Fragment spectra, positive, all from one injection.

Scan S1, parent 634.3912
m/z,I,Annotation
168.0766,10000,C7H10N3O2+
213.1595,1919,C11H21N2O2+
227.1752,2896,C12H23N2O2+
236.1388,1571,C12H18N3O2+
267.1450,1918,C12H19N4O3+
281.1604,6196,C13H21N4O3+
295.1395,4250,C13H19N4O4+
309.1553,9121,C14H21N4O4+
326.2432,1550,C17H32N3O3+
390.2133,2384,C19H28N5O4+
404.2287,2201,C20H30N5O4+
408.2234,9136,C19H30N5O5+
422.2392,6758,C20H32N5O5+
436.2188,2179,C20H30N5O6+ (loss of C11H22N2O)
450.2345,1550,C21H32N5O6+ (loss of C10H20N2O)
493.3131,2432,
521.3077,5117,C25H41N6O6+ (loss of C6H11NO)
634.3917,2430,C31H52N7O7+ precursor
What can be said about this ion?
C31H52N7O7+; most likely C31H51N7O7 as [M+H]+. No structure assigned. Eluted at 4.5 min.

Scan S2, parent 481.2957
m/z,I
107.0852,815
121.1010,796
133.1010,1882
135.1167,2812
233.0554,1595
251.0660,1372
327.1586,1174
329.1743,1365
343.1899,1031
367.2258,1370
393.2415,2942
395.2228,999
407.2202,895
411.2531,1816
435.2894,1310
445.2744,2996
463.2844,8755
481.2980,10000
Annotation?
Precursor loses H2O to 463.2844, 2 H2O to 445.2744, CH2O2 to 435.2894. Low-mass fragments fit 135.1167 C10H15+, 133.1010 C10H13+, 121.1010 C9H13+, 107.0852 C8H11+. No formula scored well. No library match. Eluted at 3.7 min.

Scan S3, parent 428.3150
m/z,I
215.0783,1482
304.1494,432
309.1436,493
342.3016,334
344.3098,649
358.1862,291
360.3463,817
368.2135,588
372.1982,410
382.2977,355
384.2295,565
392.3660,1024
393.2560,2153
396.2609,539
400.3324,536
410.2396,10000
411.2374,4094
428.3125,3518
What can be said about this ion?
Best ion formula, uncertain: C27H42NO3+. A better scan would help confirm this. Some main peaks are unassigned, so the spectrum may be mixed. Eluted at 4.4 min.

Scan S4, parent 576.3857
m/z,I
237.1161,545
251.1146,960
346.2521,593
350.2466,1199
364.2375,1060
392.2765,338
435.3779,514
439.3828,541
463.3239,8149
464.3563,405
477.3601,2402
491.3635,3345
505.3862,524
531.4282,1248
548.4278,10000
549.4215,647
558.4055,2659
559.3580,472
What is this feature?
Best ion formula, uncertain: C29H50N7O5+. A better scan would help confirm this. Eluted at 4.2 min.

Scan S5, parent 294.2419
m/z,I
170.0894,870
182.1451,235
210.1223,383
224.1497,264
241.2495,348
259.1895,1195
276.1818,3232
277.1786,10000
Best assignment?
Ion formula C18H32NO2+; adduct and structure open. A better scan would help confirm this. Some main peaks are unassigned, so the spectrum may be mixed. Eluted at 3.9 min.

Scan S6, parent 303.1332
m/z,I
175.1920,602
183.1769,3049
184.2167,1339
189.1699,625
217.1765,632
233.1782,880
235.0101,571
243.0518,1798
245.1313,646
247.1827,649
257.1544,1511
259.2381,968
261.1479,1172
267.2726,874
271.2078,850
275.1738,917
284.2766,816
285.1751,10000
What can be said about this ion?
Best ion formula, uncertain: C16H19N2O4+. A better scan would help confirm this. Some main peaks are unassigned, so the spectrum may be mixed. Eluted at 3.7 min.

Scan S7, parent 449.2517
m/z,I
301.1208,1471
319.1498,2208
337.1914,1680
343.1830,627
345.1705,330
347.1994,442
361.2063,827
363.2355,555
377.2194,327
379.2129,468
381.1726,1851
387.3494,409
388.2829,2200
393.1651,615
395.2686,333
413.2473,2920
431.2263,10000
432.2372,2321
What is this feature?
Ion formula C25H37O7+; adduct and structure open. A better scan would help confirm this. Some main peaks are unassigned, so the spectrum may be mixed. Eluted at 4.4 min.

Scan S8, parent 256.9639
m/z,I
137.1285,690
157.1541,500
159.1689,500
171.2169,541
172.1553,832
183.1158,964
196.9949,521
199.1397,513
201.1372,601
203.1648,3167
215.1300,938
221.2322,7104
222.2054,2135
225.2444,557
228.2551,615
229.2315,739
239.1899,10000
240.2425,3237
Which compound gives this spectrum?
Likely inorganic or metal-containing ion. A better scan would help confirm this. Eluted at 4.3 min.

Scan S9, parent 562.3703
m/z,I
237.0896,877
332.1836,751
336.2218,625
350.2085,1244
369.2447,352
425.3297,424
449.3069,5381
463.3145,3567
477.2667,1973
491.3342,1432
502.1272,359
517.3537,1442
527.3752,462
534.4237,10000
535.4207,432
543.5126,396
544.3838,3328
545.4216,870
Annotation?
Best ion formula, uncertain: C28H48N7O5+. A better scan would help confirm this. Eluted at 4.1 min.

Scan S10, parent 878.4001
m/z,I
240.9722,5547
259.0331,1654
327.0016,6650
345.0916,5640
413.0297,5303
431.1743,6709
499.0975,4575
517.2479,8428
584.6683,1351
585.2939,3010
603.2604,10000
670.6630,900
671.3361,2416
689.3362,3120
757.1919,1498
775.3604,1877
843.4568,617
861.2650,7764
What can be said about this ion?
Best ion formula, uncertain: C40H64NO20+. Another ion of the same compound would help confirm this. Eluted at 4.2 min.

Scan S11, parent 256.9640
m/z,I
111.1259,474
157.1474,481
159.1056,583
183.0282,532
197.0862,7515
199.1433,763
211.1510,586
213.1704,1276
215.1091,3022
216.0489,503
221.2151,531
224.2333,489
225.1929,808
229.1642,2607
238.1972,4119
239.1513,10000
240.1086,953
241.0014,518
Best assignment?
Likely inorganic or metal-containing ion. A better scan would help confirm this. Eluted at 3.7 min.

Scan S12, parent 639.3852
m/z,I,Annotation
120.0805,448,C8H10N+
157.1333,227,
167.1176,2712,C9H15N2O+
181.0970,237,
185.1281,757,C9H17N2O2+
195.1125,3982,C10H15N2O2+
280.1651,903,C14H22N3O3+
280.2007,333,
298.2123,429,C15H28N3O3+
308.1964,10000,C16H26N3O3+
351.2382,443,C18H31N4O3+
379.2334,8081,C19H31N4O4+
393.2491,586,C20H33N4O4+
492.3174,343,
Annotation?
Best ion formula, uncertain: C34H51N6O6+. Class: Carboxylic acids and derivatives. Eluted at 4.2 min.

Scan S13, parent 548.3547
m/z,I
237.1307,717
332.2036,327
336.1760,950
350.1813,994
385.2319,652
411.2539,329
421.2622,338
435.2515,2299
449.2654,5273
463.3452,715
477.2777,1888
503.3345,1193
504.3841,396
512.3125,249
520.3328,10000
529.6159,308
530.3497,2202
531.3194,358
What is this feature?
Best ion formula, uncertain: C27H46N7O5+. A better scan would help confirm this. Eluted at 3.6 min.

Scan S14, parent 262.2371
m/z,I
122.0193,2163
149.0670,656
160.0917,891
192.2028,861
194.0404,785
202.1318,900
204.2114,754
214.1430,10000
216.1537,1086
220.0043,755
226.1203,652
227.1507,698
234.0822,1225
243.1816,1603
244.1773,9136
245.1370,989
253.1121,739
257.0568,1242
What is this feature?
Ion formula C14H32NO3+; adduct and structure open. A better scan would help confirm this. Some main peaks are unassigned, so the spectrum may be mixed. Eluted at 4.0 min.

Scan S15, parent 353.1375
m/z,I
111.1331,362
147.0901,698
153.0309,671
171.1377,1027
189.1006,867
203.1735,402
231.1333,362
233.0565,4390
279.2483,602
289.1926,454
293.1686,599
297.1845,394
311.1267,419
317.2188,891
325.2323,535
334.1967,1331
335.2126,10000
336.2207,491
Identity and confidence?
Ion formula C21H21O5+; adduct and structure open. A better scan would help confirm this. Some main peaks are unassigned, so the spectrum may be mixed. Eluted at 3.7 min.

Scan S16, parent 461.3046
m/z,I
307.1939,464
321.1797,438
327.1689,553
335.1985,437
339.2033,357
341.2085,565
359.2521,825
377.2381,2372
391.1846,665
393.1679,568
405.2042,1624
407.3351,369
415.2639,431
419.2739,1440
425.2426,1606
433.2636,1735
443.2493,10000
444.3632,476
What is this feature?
Best ion formula, uncertain: C31H41O3+. May be an in-source fragment. Some main peaks are unassigned, so the spectrum may be mixed. Eluted at 4.3 min.

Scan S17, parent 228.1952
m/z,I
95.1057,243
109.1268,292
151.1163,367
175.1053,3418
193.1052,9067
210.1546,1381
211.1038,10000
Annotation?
Ion formula C13H26NO2+; adduct and structure open. A better scan would help confirm this. Some main peaks are unassigned, so the spectrum may be mixed. Eluted at 3.5 min.

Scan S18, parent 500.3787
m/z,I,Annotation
97.0642,324,
99.0806,487,C6H11O+
109.1005,442,C8H13+
115.0748,1577,C6H11O2+
117.0907,10000,C6H13O2+
135.1163,296,
157.1210,398,
175.1326,4070,C9H19O3+
233.1744,1159,C12H25O4+
358.9610,817,
412.2501,294,
441.1961,297,
446.2718,388,
453.2384,1709,
454.3022,305,
464.2860,921,
482.2944,1279,
483.1072,646,
What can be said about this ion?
Likely PPG (8), CC(O)COC(C)COC(C)COC(C)COC(C)COC(C)COC(C)COC(C)CO (C24H50O9, [M+NH4]+). Class: Organooxygen compounds. Eluted at 3.6 min.
Candidates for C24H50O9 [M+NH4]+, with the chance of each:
  PPG (8), CC(O)COC(C)COC(C)COC(C)COC(C)COC(C)COC(C)COC(C)CO: 0.85
  other: 0.15

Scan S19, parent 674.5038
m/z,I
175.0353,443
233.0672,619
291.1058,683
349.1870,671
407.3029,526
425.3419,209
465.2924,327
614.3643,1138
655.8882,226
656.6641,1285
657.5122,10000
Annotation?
Ion formula C33H72NO12+; adduct and structure open. A better scan would help confirm this. Some main peaks are unassigned, so the spectrum may be mixed. Eluted at 4.3 min.

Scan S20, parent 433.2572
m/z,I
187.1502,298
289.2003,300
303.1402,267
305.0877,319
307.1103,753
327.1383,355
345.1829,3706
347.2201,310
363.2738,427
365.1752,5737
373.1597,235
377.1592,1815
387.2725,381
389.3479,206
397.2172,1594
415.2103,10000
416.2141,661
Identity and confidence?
Best ion formula, uncertain: C25H37O6+. A better scan would help confirm this. Some main peaks are unassigned, so the spectrum may be mixed. Eluted at 3.9 min.

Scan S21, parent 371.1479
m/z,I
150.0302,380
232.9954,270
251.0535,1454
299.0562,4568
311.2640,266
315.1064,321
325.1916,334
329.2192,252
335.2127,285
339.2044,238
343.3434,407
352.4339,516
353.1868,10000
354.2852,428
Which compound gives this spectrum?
Ion formula C21H23O6+; adduct and structure open. A better scan would help confirm this. Some main peaks are unassigned, so the spectrum may be mixed. Eluted at 3.6 min.

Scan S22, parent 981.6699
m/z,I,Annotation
185.1280,1077,C9H17N2O2+
227.1751,1752,C12H23N2O2+
256.1652,5063,C12H22N3O3+
298.2118,3877,C15H28N3O3+
327.2021,1344,
341.2539,3042,C17H33N4O3+
369.2488,10000,
395.2643,1101,
411.2957,1399,
437.3115,2200,
440.2857,2830,
454.3379,2327,
482.3331,4937,
508.3487,1066,
511.3230,1827,
553.3704,2101,
595.4164,1141,
624.4064,1833,
Identity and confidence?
Best ion formula, uncertain: C48H89N10O11+. Eluted at 3.7 min.

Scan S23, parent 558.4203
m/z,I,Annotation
99.0800,289,
101.0956,242,
115.0750,1501,C6H11O2+
117.0907,10000,C6H13O2+
157.1216,352,
175.1324,5249,C9H19O3+
233.1744,1910,C12H25O4+
251.1847,298,
256.9634,469,
279.1010,1639,
280.1043,1398,
291.2165,343,
309.1115,244,
377.1013,914,
378.1047,1085,
414.9525,313,
Identity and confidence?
Likely PPG (9), CC(O)COC(C)COC(C)COC(C)COC(C)COC(C)COC(C)COC(C)COC(C)CO (C27H56O10, [M+NH4]+). Eluted at 3.7 min.
Candidates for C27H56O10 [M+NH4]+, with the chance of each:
  PPG (9), CC(O)COC(C)COC(C)COC(C)COC(C)COC(C)COC(C)COC(C)COC(C)CO: 0.76
  other: 0.24

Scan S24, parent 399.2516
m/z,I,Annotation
112.0502,662,
237.1484,763,C14H21O3+ (loss of C11H14O)
256.9642,5762,
259.2053,494,C18H27O+ (loss of C7H8O3)
273.1480,649,C17H21O3+ (loss of C8H14O)
301.1432,461,C18H21O4+ (loss of C7H14)
311.1998,594,C21H27O2+ (loss of C4H8O2)
313.1793,663,C20H25O3+ (loss of C5H10O)
325.1794,1145,C21H25O3+ (loss of C4H10O)
329.2104,1995,C21H29O3+ (loss of C4H6O)
331.1891,533,C20H27O4+ (loss of C5H8)
339.1948,807,C22H27O3+ (loss of C3H8O)
343.1898,2361,C21H27O4+ (loss of C4H8)
353.2475,497,C24H33O2+ (loss of CH2O2)
363.2311,1111,C25H31O2+ (loss of 2 H2O)
371.2571,630,C24H35O3+ (loss of CO)
381.2415,7554,C25H33O3+ (loss of H2O)
399.2521,10000,C25H35O4+ precursor
Annotation?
C25H35O4+; most likely C25H34O4 as [M+H]+. No structure assigned. Eluted at 3.7 min.
Candidates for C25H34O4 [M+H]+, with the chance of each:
  C=C(C)C1CC23C(=O)C(C(=O)C(C)C)=C(O)C(CC=C(C)C)(CC2C1(C)C)C3=O: 0.14
  CC(C)=CCC1(CC=C(C)C)C(=O)C(C(=O)C(C)C)=C(O)C2=C1OC(C)(C)C=C2: 0.05
  other: 0.81

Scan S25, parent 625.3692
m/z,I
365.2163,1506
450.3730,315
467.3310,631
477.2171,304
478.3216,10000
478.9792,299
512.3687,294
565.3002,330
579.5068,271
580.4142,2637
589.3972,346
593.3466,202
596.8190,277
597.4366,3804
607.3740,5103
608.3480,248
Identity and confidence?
Ion formula C33H49N6O6+; adduct and structure open. A better scan would help confirm this. Some main peaks are unassigned, so the spectrum may be mixed. Eluted at 3.9 min.

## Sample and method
Source given for the study: soil microbial community
MS platform: LTQ Orbitrap Velos Pro
Sample metadata: time: 20 min after wet-up; method: LC-MS/MS positive mode, reversed-phase lipidomics; treatment: rewetting with water to 19% gravimetric water; material: arid grassland soil
Data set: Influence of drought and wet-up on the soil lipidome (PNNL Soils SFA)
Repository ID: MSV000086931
